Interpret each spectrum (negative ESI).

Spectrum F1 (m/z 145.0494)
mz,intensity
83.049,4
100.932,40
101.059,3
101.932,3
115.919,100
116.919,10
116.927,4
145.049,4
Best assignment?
Likely inorganic or metal-containing ion. The spectrum may be mixed. RT = 1439 s CE 21.5.

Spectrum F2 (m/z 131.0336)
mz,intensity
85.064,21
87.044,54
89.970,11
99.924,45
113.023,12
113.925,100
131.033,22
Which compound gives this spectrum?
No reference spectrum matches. No confident formula. Losses from the precursor: CO2 to 87.044. The spectrum may be mixed. RT = 1440 s CE 21.5.

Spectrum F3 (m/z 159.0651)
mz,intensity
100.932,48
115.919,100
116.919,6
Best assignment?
Likely inorganic or metal-containing ion. The spectrum may be mixed. RT = 1439 s CE 21.5.

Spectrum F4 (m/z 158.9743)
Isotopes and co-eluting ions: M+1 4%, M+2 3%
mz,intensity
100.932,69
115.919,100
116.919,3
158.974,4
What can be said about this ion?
Likely inorganic or metal-containing ion. RT = 1441 s CE 21.5.

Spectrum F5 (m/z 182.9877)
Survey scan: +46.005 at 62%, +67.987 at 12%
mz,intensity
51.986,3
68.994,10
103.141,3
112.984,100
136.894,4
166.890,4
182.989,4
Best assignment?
Likely inorganic or metal-containing ion. RT = 1441 s CE 21.5.

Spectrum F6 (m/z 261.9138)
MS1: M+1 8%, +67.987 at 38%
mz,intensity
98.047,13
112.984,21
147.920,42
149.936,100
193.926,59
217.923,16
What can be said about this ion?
Likely inorganic or metal-containing ion. RT = 1448 s CE 21.5.

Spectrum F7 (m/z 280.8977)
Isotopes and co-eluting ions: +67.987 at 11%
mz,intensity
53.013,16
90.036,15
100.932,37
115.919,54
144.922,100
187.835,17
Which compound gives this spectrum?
Likely inorganic or metal-containing ion. RT = 1450 s CE 21.5.

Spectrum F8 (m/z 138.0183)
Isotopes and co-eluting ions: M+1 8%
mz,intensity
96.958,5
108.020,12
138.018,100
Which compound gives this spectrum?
Likely inorganic or metal-containing ion. This scan alone may not settle the call. RT = 1448 s CE 21.5.

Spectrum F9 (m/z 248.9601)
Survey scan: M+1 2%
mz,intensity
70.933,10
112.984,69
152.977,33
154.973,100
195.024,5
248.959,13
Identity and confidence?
Likely inorganic or metal-containing ion. RT = 1447 s CE 21.5.

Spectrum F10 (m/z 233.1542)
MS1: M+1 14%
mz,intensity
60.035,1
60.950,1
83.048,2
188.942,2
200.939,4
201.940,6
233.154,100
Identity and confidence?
Likely inorganic or metal-containing ion. This scan alone may not settle the call. RT = 1439 s CE 21.5.

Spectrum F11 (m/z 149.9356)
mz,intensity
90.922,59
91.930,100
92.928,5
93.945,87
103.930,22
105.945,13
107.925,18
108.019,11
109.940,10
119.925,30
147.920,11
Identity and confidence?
Likely inorganic or metal-containing ion. RT = 1447 s CE 21.5.

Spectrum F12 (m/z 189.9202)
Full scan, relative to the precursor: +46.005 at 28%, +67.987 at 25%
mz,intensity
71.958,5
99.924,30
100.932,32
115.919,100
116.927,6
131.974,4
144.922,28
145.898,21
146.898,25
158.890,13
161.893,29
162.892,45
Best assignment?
Likely inorganic or metal-containing ion. RT = 1444 s CE 21.5.

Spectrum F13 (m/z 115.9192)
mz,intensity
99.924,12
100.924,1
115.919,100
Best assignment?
Likely inorganic or metal-containing ion. This scan alone may not settle the call. RT = 1441 s CE 21.5.

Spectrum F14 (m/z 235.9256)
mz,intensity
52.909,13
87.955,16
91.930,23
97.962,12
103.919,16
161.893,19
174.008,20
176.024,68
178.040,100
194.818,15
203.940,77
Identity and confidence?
Likely inorganic or metal-containing ion. This scan alone may not settle the call. The spectrum may be mixed. RT = 1452 s CE 21.5.

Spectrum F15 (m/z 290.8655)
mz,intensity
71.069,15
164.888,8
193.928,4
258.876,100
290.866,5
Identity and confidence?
Likely inorganic or metal-containing ion. This scan alone may not settle the call. RT = 1438 s CE 21.5.

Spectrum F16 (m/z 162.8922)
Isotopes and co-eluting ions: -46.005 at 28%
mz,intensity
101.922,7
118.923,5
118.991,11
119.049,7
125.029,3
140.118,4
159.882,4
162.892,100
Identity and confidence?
Likely inorganic or metal-containing ion. This scan alone may not settle the call. RT = 1438 s CE 21.5.

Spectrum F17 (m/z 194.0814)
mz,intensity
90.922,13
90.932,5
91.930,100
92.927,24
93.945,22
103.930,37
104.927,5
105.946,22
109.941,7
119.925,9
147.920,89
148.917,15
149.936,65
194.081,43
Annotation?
Likely inorganic or metal-containing ion. The spectrum may be mixed. RT = 1440 s CE 21.5.

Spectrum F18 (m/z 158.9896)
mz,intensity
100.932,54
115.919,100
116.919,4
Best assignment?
Likely inorganic or metal-containing ion. The spectrum may be mixed. RT = 1438 s CE 21.5.

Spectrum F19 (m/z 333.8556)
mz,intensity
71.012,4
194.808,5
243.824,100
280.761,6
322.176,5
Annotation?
Likely inorganic or metal-containing ion. RT = 1451 s CE 21.5.

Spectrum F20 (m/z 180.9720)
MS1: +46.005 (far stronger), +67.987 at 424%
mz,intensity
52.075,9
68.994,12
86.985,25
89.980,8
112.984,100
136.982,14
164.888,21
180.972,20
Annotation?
Likely inorganic or metal-containing ion. RT = 1452 s CE 21.5.

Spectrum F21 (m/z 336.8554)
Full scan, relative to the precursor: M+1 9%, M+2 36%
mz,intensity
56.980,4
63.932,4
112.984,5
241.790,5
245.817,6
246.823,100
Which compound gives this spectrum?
Likely inorganic or metal-containing ion. This scan alone may not settle the call. RT = 1440 s CE 21.5.

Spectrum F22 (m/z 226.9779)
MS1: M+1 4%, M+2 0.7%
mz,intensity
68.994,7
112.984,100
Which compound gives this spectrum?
Likely inorganic or metal-containing ion. This scan alone may not settle the call. RT = 1447 s CE 21.5.

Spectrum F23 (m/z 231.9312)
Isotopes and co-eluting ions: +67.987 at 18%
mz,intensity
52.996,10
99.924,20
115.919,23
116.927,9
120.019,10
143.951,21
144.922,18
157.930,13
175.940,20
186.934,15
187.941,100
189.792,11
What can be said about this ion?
Likely inorganic or metal-containing ion. RT = 1447 s CE 21.5.

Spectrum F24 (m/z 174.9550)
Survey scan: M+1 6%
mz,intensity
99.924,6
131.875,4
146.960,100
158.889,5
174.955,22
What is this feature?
Likely inorganic or metal-containing ion. RT = 1446 s CE 21.5.

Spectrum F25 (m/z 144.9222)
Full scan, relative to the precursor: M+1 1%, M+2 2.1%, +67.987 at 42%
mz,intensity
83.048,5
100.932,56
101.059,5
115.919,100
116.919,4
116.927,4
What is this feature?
Likely inorganic or metal-containing ion. RT = 1441 s CE 21.5.

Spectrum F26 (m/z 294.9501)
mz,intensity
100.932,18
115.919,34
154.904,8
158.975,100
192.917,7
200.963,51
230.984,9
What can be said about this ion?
Likely inorganic or metal-containing ion. RT = 1445 s CE 21.5.

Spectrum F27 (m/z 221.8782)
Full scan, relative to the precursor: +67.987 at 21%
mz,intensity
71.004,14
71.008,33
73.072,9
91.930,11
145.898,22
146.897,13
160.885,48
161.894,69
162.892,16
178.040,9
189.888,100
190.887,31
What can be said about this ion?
Likely inorganic or metal-containing ion. RT = 1438 s CE 21.5.

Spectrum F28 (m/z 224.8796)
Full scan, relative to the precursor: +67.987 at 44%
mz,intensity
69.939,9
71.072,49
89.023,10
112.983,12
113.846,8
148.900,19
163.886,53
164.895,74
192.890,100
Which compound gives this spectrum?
Likely inorganic or metal-containing ion. RT = 1438 s CE 21.5.

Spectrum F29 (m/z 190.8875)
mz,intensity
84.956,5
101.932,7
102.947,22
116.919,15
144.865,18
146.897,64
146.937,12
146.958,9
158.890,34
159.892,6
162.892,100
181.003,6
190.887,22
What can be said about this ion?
Likely inorganic or metal-containing ion. The spectrum may be mixed. RT = 1439 s CE 21.5.

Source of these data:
Sample origin: Solanum lycopersicum
Acquired on: Thermo Q Exactive Plus Orbitrap
Sample metadata: extract: isopropanol/chloroform/methanol lipid extraction; strain: Moneymaker; treatment: control (no waterlogging); material: roots; method: C30 reversed phase, negative mode; chromatography: Reversed phase; Thermo Accucore C30 (150 x 2.1mm,2.6um)
Dataset: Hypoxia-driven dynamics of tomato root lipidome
